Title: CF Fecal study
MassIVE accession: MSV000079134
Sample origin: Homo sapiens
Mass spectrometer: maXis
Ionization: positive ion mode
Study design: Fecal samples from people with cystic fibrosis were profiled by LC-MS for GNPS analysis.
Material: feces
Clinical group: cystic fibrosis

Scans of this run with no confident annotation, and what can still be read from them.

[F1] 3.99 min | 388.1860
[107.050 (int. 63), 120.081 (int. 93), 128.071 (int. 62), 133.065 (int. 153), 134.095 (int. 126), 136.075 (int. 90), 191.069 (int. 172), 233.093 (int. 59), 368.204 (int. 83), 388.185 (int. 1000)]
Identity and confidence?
Low-mass fragments fit 128.071 C6H10NO2+, 120.081 C8H10N+. No confident formula. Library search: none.

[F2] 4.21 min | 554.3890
[137.061 (int. 140), 180.102 (int. 155) "C10H14NO2+", 199.178 (int. 185), 215.138 (int. 1000) "C10H19N2O3+", 216.139 (int. 133), 227.175 (int. 127) "C12H23N2O2+", 283.174 (int. 148), 328.220 (int. 144), 340.255 (int. 117) "C13H34N5O5+", 554.387 (int. 148) "C28H52N5O6+ precursor"]
Best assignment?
Best ion formula, uncertain: C28H52N5O6+. A better scan would help confirm this. Confidence 0.56.

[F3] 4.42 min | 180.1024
[106.066 (int. 104) "C7H8N+ loss of C3H6O2", 107.079 (int. 51), 120.081 (int. 363) "C8H10N+ loss of C2H4O2", 121.087 (int. 228) "C8H11N+•", 134.095 (int. 64), 162.092 (int. 85) "C10H12NO+ loss of H2O", 178.124 (int. 69), 180.102 (int. 1000) "C10H14NO2+ precursor"]
Best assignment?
Best ion formula, uncertain: C10H14NO2+. This spectrum alone may not be enough to confirm it. Confidence 0.68.

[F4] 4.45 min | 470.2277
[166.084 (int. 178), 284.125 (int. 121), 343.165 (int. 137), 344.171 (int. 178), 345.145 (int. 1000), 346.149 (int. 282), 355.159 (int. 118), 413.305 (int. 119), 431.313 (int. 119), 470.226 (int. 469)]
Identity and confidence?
No confident formula. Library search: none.

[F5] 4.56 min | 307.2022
[120.080 (int. 59) "C8H10N+ loss of C9H17NO3", 122.096 (int. 681) "C8H12N+ loss of C9H15NO3", 123.098 (int. 74), 164.108 (int. 137) "C10H14NO+ loss of C7H13NO2", 180.102 (int. 65) "C10H14NO2+ loss of C7H13NO", 182.117 (int. 1000) "C10H16NO2+ loss of C7H11NO", 183.121 (int. 77), 247.179 (int. 210), 248.184 (int. 63), 307.201 (int. 326) "C17H27N2O3+ precursor"]
What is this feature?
C17H27N2O3+; most likely C17H26N2O3 as [M+H]+. No structure assigned. A better scan would help confirm this. Confidence 0.75.

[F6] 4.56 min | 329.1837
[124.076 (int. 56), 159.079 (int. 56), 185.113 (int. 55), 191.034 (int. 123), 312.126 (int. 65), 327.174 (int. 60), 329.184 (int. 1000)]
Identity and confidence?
Best ion formula, uncertain: C17H26N2NaO3+. Another ion of the same compound would help confirm this.

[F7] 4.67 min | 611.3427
[166.081 (int. 57) "C4H12N3O4+", 180.102 (int. 1000) "C10H14NO2+", 181.106 (int. 113), 287.136 (int. 61), 303.171 (int. 229) "C17H23N2O3+", 304.173 (int. 79), 305.185 (int. 291) "C17H25N2O3+", 306.186 (int. 80), 486.258 (int. 68) "C26H36N3O6+ loss of C7H11NO", 611.339 (int. 87) "C33H47N4O7+ precursor"]
Annotation?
C33H47N4O7+; most likely C33H46N4O7 as [M+H]+. No structure assigned. Class: Tetrapyrroles and derivatives. Confidence 0.81.

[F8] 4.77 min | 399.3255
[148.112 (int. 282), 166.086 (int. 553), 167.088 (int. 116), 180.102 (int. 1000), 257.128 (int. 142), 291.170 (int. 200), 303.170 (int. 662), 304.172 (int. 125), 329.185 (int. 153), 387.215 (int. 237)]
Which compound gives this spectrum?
Low-mass fragments fit 148.112 C10H14N+. No confident formula. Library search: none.
